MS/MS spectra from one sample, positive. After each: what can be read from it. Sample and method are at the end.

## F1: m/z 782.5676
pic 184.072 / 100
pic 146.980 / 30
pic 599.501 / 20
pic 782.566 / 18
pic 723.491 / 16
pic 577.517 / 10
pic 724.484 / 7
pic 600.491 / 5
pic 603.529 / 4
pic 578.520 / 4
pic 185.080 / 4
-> Composition C42H82NNaO8P+; not identified further. RT 7.6 min.

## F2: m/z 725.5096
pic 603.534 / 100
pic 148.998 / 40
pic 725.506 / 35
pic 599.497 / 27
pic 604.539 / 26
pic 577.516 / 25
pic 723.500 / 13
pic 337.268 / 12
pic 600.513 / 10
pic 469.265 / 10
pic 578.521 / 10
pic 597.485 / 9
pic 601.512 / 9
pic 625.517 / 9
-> Likely formula C41H73O8P ([M+H]+, ion C41H74O8P+). A better scan would help confirm this. Confidence 0.89. RT 10.6 min.
Structure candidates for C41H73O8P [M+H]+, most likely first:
CCCCCC=CCC=CCCCCCCCC(=O)OCC(COP(=O)(O)OCC)OC(=O)CCCCCCCC=CCC=CCCCCC (0.30)
CCC=CCC=CCC=CCCCCCCCCCC(=O)OC(COC(=O)CCCCCCCC=CCCCCCC)COP(=O)(O)OCC (0.07)
something else (0.63)
Assigned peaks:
600.513 C39H68O4+•
603.534 C39H71O4+
625.517 C41H69O4+

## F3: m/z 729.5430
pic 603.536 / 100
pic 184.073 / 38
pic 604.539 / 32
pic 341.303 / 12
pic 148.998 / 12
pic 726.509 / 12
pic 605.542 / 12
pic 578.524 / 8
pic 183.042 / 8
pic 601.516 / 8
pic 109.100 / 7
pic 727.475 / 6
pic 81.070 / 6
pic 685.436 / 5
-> Not annotated. RT 10.7 min.

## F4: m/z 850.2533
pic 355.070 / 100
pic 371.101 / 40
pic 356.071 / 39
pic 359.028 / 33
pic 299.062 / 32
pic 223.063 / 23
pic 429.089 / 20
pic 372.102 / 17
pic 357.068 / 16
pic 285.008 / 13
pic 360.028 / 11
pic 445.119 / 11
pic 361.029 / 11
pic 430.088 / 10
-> Reads as siloxane background ion. Confidence 0.95. RT 10.9 min.

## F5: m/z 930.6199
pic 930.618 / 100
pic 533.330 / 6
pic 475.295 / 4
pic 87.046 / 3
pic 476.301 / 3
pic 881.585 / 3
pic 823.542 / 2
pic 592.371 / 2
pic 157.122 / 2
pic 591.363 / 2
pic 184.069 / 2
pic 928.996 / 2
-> Ion formula probably C51H90NNaO10P+. RT 11.2 min.

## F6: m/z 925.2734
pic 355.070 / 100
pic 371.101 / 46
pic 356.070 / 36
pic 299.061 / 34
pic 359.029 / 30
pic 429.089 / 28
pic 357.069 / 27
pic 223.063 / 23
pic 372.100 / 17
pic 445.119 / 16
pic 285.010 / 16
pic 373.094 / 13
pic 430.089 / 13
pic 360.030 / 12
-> Reads as siloxane background ion. Confidence 0.95. RT 11.4 min.

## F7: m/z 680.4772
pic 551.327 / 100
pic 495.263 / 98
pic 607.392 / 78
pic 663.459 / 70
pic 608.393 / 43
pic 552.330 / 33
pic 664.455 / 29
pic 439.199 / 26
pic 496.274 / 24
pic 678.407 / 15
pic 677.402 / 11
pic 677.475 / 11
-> Ion formula probably C42H67NO4P+. A better scan would help confirm this. RT 11.8 min.

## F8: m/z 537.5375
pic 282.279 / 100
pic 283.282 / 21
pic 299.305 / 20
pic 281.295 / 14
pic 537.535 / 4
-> [M+H]+ of C34H68N2O2; a weak lead is N-[2-(hexadecanoylamino)ethyl]hexadecanamide, CCCCCCCCCCCCCCCC(=O)NCCNC(=O)CCCCCCCCCCCCCCC or something close to it. Likely class: Fatty Acyls. Confidence 0.68. RT 11.9 min.
Structure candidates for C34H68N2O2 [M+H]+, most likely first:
N-[2-(hexadecanoylamino)ethyl]hexadecanamide, CCCCCCCCCCCCCCCC(=O)NCCNC(=O)CCCCCCCCCCCCCCC (0.68)
something else (0.32)
Assigned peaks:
281.295 C18H37N2+
282.279 C18H36NO+
299.305 C18H39N2O+
537.535 C34H69N2O2+ precursor

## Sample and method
Mass spectrometer: maXis
Study design: Grain, plant, animal-feed and complex food samples from the Global FoodOmics project were profiled by untargeted LC-MS/MS. The design is a survey of many different foods with no intervention.
Sample metadata: method: C18 RP-UHPLC, positive mode LC-MS/MS, Bruker maXis Impact; run type: blank
Study: GFOP - Food - Plate22 grain complex
Keywords: Global FoodOmics, GFOP, grain, complex, metabolome, microbiome
